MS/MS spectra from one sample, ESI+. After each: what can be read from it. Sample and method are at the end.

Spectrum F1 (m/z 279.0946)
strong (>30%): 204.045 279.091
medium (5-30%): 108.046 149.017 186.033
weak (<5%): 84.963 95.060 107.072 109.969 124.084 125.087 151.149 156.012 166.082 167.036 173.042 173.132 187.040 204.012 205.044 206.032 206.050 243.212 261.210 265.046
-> No formula scored well. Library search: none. Eluted at 144 s.

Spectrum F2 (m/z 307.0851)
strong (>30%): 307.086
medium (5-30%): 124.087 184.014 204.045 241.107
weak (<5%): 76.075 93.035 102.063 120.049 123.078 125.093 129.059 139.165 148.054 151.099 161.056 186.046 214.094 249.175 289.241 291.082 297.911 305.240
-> Tentatively formylsulfamethin, Cc1cc(NS(=O)(=O)c2ccc(NC=O)cc2)nc(C)n1 or a related isomer (C13H14N4O3S, [M+H]+). (p = 0.51). Eluted at 145 s.
Peak assignments: 76.075 = C3H10NO+ | 120.049 = C4H10NOS+ | 124.087 = C6H10N3+ | 148.054 = C4H10N3OS+ | 204.045 = C6H10N3O3S+ | 241.107 = C13H13N4O+ (loss of H2O2S) | 307.086 = precursor
Chance of each structure for C13H14N4O3S [M+H]+: formylsulfamethin, Cc1cc(NS(=O)(=O)c2ccc(NC=O)cc2)nc(C)n1: 0.35 | C=Nc1ccc(S(=O)(=O)Nc2nc(C)cc(C)n2)cc1O (in silico): 0.03 | other: 0.62

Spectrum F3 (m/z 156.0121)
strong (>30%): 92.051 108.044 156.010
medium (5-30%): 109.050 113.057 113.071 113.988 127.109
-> Ion formula probably C6H6NO2S+. This scan alone may not settle the call. Eluted at 147 s.

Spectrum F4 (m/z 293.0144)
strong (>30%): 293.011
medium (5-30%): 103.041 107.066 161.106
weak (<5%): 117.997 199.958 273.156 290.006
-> The ion is C9H10N4NaO2S2+. Another ion of the same compound would help confirm this. Eluted at 148 s.

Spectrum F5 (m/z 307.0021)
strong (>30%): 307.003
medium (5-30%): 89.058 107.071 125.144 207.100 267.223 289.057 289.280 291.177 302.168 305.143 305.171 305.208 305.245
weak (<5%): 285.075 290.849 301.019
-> The ion is C10H9ClN4NaO2S+. Another ion of the same compound would help confirm this. Eluted at 168 s.

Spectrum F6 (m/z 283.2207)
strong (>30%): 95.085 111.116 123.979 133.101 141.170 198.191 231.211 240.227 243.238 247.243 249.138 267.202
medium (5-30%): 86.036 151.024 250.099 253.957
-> Mass differences fit HCl to 247.243. Small ions: 111.116 C8H15+, 95.085 C7H11+. No formula scored well. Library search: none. Eluted at 185 s.

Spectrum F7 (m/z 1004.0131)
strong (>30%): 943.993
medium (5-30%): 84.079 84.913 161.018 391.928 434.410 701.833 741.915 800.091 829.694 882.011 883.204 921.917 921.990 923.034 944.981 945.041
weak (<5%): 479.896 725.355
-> Mass differences fit C2H4O2 to 943.993. Small ions: 84.079 C5H10N+. No formula scored well. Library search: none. Eluted at 191 s.

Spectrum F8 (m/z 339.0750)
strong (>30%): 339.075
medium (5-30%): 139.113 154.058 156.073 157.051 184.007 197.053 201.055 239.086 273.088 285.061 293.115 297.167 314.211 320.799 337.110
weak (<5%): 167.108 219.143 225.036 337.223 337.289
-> Ion formula probably C13H15N4O5S+. Eluted at 202 s.

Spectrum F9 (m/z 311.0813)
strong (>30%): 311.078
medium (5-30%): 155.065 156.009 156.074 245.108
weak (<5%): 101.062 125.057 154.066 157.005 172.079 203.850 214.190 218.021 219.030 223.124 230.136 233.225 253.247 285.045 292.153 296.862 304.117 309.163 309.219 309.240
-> The ion is C12H15N4O4S+. Eluted at 204 s.

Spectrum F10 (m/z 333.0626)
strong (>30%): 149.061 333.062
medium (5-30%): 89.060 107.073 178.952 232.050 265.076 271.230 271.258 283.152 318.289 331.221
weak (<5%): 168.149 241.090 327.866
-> Tentatively Sulfadoxine, COc1ncnc(NS(=O)(=O)c2ccc(N)cc2)c1OC (C12H14N4O4S, [M+Na]+). Another ion of the same compound would help confirm this. (p = 0.51). Eluted at 209 s.
Peak assignments: 89.060 = C4H9O2+ | 178.952 = C4N2NaO3S+ | 232.050 = C9H11N3NaOS+ | 265.076 = C11H13N4O2S+ (loss of CHNaO2) | 333.062 = precursor

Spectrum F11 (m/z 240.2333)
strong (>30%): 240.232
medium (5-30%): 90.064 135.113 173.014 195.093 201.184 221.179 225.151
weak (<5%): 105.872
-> Ion formula probably C15H30NO+. This scan alone may not settle the call. Eluted at 263 s.

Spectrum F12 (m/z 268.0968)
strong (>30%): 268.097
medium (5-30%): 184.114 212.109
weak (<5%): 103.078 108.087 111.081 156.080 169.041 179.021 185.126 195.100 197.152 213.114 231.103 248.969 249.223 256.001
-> The ion is C16H14NO3+. This scan alone may not settle the call. Eluted at 277 s.

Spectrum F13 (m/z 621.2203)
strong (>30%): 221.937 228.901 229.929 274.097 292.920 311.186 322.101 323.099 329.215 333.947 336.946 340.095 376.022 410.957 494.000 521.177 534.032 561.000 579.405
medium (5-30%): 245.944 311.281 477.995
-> Ion formula probably C34H34N2NaO8+. This scan alone may not settle the call. Much of the strong signal is not assigned to this ion. Eluted at 279 s.

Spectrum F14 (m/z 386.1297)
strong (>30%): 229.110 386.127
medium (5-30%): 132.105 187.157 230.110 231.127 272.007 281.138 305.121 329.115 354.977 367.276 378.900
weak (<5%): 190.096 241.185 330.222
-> The ion is C18H20N5O3S+. This scan alone may not settle the call. Eluted at 288 s.

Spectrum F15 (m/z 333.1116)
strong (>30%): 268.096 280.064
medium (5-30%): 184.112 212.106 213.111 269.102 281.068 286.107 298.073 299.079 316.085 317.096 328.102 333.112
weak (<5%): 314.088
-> Mass differences fit NH3 to 316.085, H2O + NH3 to 298.073. No formula scored well. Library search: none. Eluted at 300 s.

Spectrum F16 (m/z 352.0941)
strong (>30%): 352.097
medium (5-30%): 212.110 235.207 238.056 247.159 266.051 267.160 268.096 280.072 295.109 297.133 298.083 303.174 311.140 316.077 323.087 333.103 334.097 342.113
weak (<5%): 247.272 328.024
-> Tentatively Coumarin 314, CCOC(=O)c1cc2cc3c4c(c2oc1=O)CCCN4CCC3 or a related isomer (C18H19NO4, [M+K]+). Eluted at 303 s.

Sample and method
Mass spectrometer: maXis
Preparation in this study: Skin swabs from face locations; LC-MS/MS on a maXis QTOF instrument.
Sample: run type: pooled QC
Project: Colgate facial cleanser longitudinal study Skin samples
